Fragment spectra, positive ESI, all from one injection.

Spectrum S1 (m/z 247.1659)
m/z 107.0602|6 [C6H7N2+ (C6H12N4 lost)] 124.0861|100 [C6H10N3+ (C6H9N3 lost)] 125.0899|6 148.0863|27 [C8H10N3+ (C4H9N3 lost)] 165.1123|13 [C8H13N4+ (C4H6N2 lost)] 189.1138|5 [C10H13N4+ (C2H6N2 lost)]
Best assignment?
Best ion formula, uncertain: C12H19N6+. Observed at 13.2 min.

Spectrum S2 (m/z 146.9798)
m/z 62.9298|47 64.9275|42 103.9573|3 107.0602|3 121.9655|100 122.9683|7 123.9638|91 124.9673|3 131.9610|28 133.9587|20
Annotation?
Reads as inorganic or metal-containing ion. Observed at 13.1 min.

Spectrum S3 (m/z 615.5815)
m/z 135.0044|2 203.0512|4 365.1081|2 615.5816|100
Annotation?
Ion formula C38H76N2NaO2+; adduct and structure open. Another ion of the same compound would help confirm this. Observed at 11.9 min.

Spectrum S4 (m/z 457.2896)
m/z 274.9575|3 289.0983|12 [C16H18O3P+ (C12H24 lost)] 290.1000|4 345.1618|46 [C20H26O3P+ (C8H16 lost)] 346.1679|11 401.2252|100 [C24H34O3P+ (C4H8 lost)] 402.2290|21 457.2950|7
What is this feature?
Best ion formula, uncertain: C28H42O3P+. Observed at 9.3 min.
Possible structures for C28H41O3P [M+H]+ (probability): CC(C)(C)c1cc(C(C)(C)C)c2op(O)oc3c(C(C)(C)C)cc(C(C)(C)C)cc3c2c1 27%; something else 73%

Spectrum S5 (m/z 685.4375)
m/z 553.3363|1 [C32H51NaO4P+ (C10H12 lost)] 609.4008|1 685.4377|100 [precursor]
Identity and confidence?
[M+Na]+ of C42H63O4P, probably Tris(2,4-di-tert-butylphenyl)phosphate, CC(C)(C)c1ccc(OP(=O)(Oc2ccc(C(C)(C)C)cc2C(C)(C)C)Oc2ccc(C(C)(C)C)cc2C(C)(C)C)c(C(C)(C)C)c1. Class: Organic phosphoric acids and derivatives. Another ion of the same compound would help confirm this. Observed at 11.8 min.

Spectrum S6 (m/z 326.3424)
m/z 88.0759|9 [C4H10NO+] 130.1228|2 [C7H16NO+ (C14H28 lost)] 256.3026|2 284.2937|27 [C18H38NO+ (C3H6 lost)] 285.2964|5 286.3116|2 [C18H40NO+ (C3H4 lost)] 326.3434|100 [precursor]
Annotation?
Ion C21H44NO+, likely [M+H]+ of C21H43NO; structure open. Class: Fatty Acyls. Observed at 9.7 min.
Possible structures for C21H43NO [M+H]+ (probability): N-propan-2-yloctadecanamide, CCCCCCCCCCCCCCCCCC(=O)NC(C)C 43%; something else 57%

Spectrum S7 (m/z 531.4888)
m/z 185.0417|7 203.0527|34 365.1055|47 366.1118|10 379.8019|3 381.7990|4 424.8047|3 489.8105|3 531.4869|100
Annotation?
Ion formula C32H64N2NaO2+; adduct and structure open. Another ion of the same compound would help confirm this. Observed at 11.2 min.

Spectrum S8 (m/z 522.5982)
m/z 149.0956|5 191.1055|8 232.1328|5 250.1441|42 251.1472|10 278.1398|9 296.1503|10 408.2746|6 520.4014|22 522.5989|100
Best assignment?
Best ion formula, uncertain: C36H76N+. A better scan would help confirm this. Observed at 10.1 min.

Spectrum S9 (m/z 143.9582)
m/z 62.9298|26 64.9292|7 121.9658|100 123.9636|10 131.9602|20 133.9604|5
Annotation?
Reads as inorganic or metal-containing ion. Observed at 12.0 min.

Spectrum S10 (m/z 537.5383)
m/z 203.0520|10 281.2957|16 [C18H37N2+] 282.2795|100 [C18H36NO+] 283.2823|21 284.2850|3 299.3048|21 [C18H39N2O+] 300.3105|6 537.5363|4 [precursor]
Best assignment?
[M+H]+ of C34H68N2O2; a weak lead is N-[2-(hexadecanoylamino)ethyl]hexadecanamide, CCCCCCCCCCCCCCCC(=O)NCCNC(=O)CCCCCCCCCCCCCCC or something close to it. Class: Fatty Acyls. Observed at 12.0 min.
Possible structures for C34H68N2O2 [M+H]+ (probability): N-[2-(hexadecanoylamino)ethyl]hexadecanamide, CCCCCCCCCCCCCCCC(=O)NCCNC(=O)CCCCCCCCCCCCCCC 68%; something else 32%

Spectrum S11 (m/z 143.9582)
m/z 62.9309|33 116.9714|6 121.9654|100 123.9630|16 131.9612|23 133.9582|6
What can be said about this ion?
Reads as inorganic or metal-containing ion. Observed at 12.5 min.

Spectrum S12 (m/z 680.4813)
m/z 439.2050|16 [C26H32O4P+] 495.2674|87 [C30H40O4P+ (C12H27N lost)] 496.2714|29 551.3304|100 [C34H48O4P+ (C8H19N lost)] 552.3331|40 607.3926|100 [C38H56O4P+ (C4H11N lost)] 608.3953|39 609.3998|8 663.4554|75 [C42H64O4P+ (NH3 lost)] 664.4592|37
What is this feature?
[M+NH4]+ of C42H63O4P, probably Tris(2,4-di-tert-butylphenyl)phosphate, CC(C)(C)c1ccc(OP(=O)(Oc2ccc(C(C)(C)C)cc2C(C)(C)C)Oc2ccc(C(C)(C)C)cc2C(C)(C)C)c(C(C)(C)C)c1. Class: Organic phosphoric acids and derivatives. Observed at 11.8 min.
Possible structures for C42H63O4P [M+NH4]+ (probability): Tris(2,4-di-tert-butylphenyl)phosphate, CC(C)(C)c1ccc(OP(=O)(Oc2ccc(C(C)(C)C)cc2C(C)(C)C)Oc2ccc(C(C)(C)C)cc2C(C)(C)C)c(C(C)(C)C)c1 80%; something else 20%

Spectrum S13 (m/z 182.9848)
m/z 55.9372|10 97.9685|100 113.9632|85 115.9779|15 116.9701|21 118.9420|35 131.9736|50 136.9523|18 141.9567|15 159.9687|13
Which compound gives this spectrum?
Reads as inorganic or metal-containing ion. Observed at 13.4 min.

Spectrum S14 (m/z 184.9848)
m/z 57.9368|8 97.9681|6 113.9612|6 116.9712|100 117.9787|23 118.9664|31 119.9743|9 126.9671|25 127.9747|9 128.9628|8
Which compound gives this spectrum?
Reads as inorganic or metal-containing ion. Observed at 13.2 min.

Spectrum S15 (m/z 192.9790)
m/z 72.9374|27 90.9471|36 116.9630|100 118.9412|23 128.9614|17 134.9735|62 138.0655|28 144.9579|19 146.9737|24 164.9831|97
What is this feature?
Reads as inorganic or metal-containing ion. Observed at 13.3 min.

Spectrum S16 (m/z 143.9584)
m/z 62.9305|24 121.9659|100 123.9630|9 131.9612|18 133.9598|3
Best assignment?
Reads as inorganic or metal-containing ion. Observed at 13.0 min.

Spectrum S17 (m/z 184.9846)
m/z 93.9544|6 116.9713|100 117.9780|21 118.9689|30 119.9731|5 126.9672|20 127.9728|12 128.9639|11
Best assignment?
Reads as inorganic or metal-containing ion. Observed at 11.6 min.

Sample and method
Source given for the study: food metagenome
Acquired on: maXis
Preparation in this study: Standard global foodomics ethanol extraction; C18 reversed-phase UHPLC; Bruker maXis Impact QTOF, positive polarity LC-MS/MS.
This injection: beverage category: fruit; material: coffee liqueur; extract: ethanol extraction; method: C18 RP-UHPLC, positive mode, Bruker maXis Impact
Dataset: GFOP beverage
